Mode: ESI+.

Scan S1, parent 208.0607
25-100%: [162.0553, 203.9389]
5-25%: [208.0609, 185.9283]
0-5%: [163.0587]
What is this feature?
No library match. No formula scored well. It comes off at 1.4 min.

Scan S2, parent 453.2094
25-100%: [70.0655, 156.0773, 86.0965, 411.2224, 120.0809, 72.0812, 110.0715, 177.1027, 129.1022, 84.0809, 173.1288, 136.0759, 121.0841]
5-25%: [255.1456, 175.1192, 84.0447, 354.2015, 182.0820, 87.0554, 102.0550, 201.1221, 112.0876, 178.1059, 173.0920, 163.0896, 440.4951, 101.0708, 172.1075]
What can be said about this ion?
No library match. No formula scored well. Low-mass fragments fit 173.1288 C8H17N2O2+, 173.0920 C7H13N2O3+, 136.0759 C8H10NO+, 120.0809 C8H10N+, 110.0715 C5H8N3+, 102.0550 C4H8NO2+, 101.0708 C4H9N2O+, 87.0554 C3H7N2O+, 86.0965 C5H12N+, 84.0809 C5H10N+, 84.0447 C4H6NO+, 72.0812 C4H10N+, 70.0655 C4H8N+. It comes off at 2.0 min.

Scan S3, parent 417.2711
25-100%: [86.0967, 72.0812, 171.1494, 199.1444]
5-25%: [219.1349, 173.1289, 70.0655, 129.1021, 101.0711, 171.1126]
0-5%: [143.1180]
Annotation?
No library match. No formula scored well. Low-mass fragments fit 173.1289 C8H17N2O2+, 171.1494 C9H19N2O+, 101.0711 C4H9N2O+, 86.0967 C5H12N+, 72.0812 C4H10N+, 70.0655 C4H8N+. It comes off at 1.7 min.

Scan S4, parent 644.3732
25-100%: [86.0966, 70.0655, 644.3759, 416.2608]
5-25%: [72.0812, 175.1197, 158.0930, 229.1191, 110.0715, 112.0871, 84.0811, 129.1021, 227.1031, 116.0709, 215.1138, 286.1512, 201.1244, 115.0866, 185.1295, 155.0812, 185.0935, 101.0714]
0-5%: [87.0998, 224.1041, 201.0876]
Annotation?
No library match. No formula scored well. Low-mass fragments fit 116.0709 C5H10NO2+, 115.0866 C5H11N2O+, 112.0871 C5H10N3+, 110.0715 C5H8N3+, 101.0714 C4H9N2O+, 86.0966 C5H12N+, 84.0811 C5H10N+, 72.0812 C4H10N+, 70.0655 C4H8N+. It comes off at 2.3 min.

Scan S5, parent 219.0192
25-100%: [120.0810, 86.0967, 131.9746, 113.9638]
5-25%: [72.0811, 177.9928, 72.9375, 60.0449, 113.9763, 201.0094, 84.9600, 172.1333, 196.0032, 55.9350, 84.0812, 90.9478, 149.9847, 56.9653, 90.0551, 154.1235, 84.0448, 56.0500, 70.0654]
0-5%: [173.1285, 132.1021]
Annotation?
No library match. No formula scored well. Low-mass fragments fit 84.0448 C4H6NO+, 60.0449 C2H6NO+, 56.0500 C3H6N+. It comes off at 1.0 min.

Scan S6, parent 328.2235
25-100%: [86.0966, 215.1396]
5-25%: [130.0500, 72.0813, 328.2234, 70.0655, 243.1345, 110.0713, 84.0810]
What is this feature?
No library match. No formula scored well. Low-mass fragments fit 130.0500 C5H8NO3+, 110.0713 C5H8N3+, 86.0966 C5H12N+, 84.0810 C5H10N+, 72.0813 C4H10N+, 70.0655 C4H8N+. It comes off at 1.5 min.

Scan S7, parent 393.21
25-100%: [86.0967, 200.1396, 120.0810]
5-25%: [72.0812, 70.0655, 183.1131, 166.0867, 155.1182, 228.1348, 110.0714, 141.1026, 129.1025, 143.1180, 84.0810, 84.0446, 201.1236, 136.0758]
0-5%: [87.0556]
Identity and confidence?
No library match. No formula scored well. Low-mass fragments fit 155.1182 C8H15N2O+, 143.1180 C7H15N2O+, 141.1026 C7H13N2O+, 136.0758 C8H10NO+, 120.0810 C8H10N+, 110.0714 C5H8N3+, 86.0967 C5H12N+, 84.0810 C5H10N+, 84.0446 C4H6NO+, 72.0812 C4H10N+, 70.0655 C4H8N+. It comes off at 3.0 min.

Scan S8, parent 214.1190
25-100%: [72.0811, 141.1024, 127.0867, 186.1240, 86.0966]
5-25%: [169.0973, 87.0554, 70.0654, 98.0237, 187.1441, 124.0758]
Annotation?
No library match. No formula scored well. Low-mass fragments fit 169.0973 C8H13N2O2+, 141.1024 C7H13N2O+, 127.0867 C6H11N2O+, 124.0758 C7H10NO+, 98.0237 C4H4NO2+, 87.0554 C3H7N2O+, 86.0966 C5H12N+, 72.0811 C4H10N+, 70.0654 C4H8N+. It comes off at 2.0 min.

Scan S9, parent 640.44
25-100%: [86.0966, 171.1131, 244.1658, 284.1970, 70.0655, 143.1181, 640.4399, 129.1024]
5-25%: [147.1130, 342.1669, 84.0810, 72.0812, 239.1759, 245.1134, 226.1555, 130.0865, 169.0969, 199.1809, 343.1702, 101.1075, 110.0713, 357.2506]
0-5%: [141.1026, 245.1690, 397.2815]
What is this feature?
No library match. No formula scored well. Low-mass fragments fit 171.1131 C8H15N2O2+, 147.1130 C6H15N2O2+, 143.1181 C7H15N2O+, 130.0865 C6H12NO2+, 110.0713 C5H8N3+, 101.1075 C5H13N2+, 86.0966 C5H12N+, 84.0810 C5H10N+, 72.0812 C4H10N+, 70.0655 C4H8N+. It comes off at 2.6 min.

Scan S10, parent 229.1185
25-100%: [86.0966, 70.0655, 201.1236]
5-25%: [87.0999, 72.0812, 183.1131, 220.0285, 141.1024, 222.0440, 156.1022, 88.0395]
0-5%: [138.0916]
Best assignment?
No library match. No formula scored well. Low-mass fragments fit 156.1022 C8H14NO2+, 141.1024 C7H13N2O+, 88.0395 C3H6NO2+, 86.0966 C5H12N+, 72.0812 C4H10N+, 70.0655 C4H8N+. It comes off at 2.3 min.

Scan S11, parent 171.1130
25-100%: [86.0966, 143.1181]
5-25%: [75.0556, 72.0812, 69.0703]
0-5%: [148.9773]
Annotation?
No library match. No formula scored well. Low-mass fragments fit 143.1181 C7H15N2O+, 86.0966 C5H12N+, 75.0556 C2H7N2O+, 72.0812 C4H10N+, 69.0703 C5H9+. It comes off at 2.7 min.

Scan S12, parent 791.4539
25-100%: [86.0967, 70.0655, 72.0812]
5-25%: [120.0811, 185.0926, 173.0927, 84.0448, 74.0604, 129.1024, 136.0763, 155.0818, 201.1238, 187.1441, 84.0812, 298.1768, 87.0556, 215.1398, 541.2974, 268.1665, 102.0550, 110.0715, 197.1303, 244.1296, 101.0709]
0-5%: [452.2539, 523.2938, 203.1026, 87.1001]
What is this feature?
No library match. No formula scored well. Low-mass fragments fit 173.0927 C7H13N2O3+, 155.0818 C7H11N2O2+, 136.0763 C8H10NO+, 120.0811 C8H10N+, 110.0715 C5H8N3+, 102.0550 C4H8NO2+, 101.0709 C4H9N2O+, 87.0556 C3H7N2O+, 86.0967 C5H12N+, 84.0812 C5H10N+, 84.0448 C4H6NO+, 74.0604 C3H8NO+, 72.0812 C4H10N+, 70.0655 C4H8N+. It comes off at 2.9 min.

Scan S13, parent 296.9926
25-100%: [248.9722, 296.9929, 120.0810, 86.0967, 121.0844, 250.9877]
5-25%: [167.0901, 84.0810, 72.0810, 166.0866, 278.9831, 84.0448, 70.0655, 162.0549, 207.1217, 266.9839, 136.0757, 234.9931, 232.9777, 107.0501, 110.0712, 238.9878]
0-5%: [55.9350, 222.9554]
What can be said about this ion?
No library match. No formula scored well. Low-mass fragments fit 86.0967 C5H12N+, 84.0810 C5H10N+, 84.0448 C4H6NO+, 72.0810 C4H10N+, 70.0655 C4H8N+. It comes off at 1.5 min.

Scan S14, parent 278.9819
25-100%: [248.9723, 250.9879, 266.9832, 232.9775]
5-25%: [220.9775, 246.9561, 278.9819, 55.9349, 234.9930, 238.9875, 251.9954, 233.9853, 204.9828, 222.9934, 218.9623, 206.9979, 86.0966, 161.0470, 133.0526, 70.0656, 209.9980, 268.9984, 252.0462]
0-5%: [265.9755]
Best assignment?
Reads as inorganic or metal-containing ion. It comes off at 1.5 min.

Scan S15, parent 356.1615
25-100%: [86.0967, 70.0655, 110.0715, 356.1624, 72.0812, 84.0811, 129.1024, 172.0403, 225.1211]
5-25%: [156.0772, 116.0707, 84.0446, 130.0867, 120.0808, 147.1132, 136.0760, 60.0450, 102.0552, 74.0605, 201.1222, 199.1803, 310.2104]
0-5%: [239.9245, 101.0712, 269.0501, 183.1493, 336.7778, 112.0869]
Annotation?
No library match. No formula scored well. Low-mass fragments fit 156.0772 C6H10N3O2+, 147.1132 C6H15N2O2+, 136.0760 C8H10NO+, 130.0867 C6H12NO2+, 120.0808 C8H10N+, 116.0707 C5H10NO2+, 110.0715 C5H8N3+, 102.0552 C4H8NO2+, 86.0967 C5H12N+, 84.0811 C5H10N+, 84.0446 C4H6NO+, 74.0605 C3H8NO+, 72.0812 C4H10N+, 70.0655 C4H8N+, 60.0450 C2H6NO+. It comes off at 2.0 min.

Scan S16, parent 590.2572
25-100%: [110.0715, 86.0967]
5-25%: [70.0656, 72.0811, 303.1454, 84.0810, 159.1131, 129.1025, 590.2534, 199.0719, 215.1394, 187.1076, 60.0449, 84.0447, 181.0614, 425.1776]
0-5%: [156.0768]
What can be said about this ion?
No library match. No formula scored well. Low-mass fragments fit 159.1131 C7H15N2O2+, 110.0715 C5H8N3+, 86.0967 C5H12N+, 84.0810 C5H10N+, 84.0447 C4H6NO+, 72.0811 C4H10N+, 70.0656 C4H8N+, 60.0449 C2H6NO+. It comes off at 2.3 min.

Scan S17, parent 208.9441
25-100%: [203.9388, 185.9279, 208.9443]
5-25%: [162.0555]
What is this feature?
Reads as inorganic or metal-containing ion. It comes off at 1.2 min.

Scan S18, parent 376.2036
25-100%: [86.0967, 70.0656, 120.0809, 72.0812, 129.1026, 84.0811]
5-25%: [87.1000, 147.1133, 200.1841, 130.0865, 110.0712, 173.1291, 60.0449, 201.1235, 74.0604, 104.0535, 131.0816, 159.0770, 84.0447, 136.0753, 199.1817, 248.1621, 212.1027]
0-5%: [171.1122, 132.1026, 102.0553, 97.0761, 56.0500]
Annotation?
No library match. No formula scored well. Low-mass fragments fit 173.1291 C8H17N2O2+, 159.0770 C6H11N2O3+, 147.1133 C6H15N2O2+, 131.0816 C5H11N2O2+, 130.0865 C6H12NO2+, 120.0809 C8H10N+, 110.0712 C5H8N3+, 86.0967 C5H12N+, 84.0811 C5H10N+, 84.0447 C4H6NO+, 74.0604 C3H8NO+, 72.0812 C4H10N+, 70.0656 C4H8N+, 60.0449 C2H6NO+. It comes off at 1.8 min.

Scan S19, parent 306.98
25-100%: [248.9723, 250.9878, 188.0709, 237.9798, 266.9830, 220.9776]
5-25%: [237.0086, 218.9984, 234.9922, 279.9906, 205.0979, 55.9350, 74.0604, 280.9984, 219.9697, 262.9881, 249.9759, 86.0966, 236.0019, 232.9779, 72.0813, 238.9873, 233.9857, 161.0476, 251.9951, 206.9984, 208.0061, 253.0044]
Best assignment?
Probably not a sample metabolite as such: iron adduct ion, FeC14H7N2O3+. It comes off at 1.6 min.

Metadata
Organism: Mus musculus
Instrument: Q Exactive
Extract: methanol-water (1:1)
Material: caecum
Method: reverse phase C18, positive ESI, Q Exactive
Data set: ABX 3D Mouse Plates 1-16
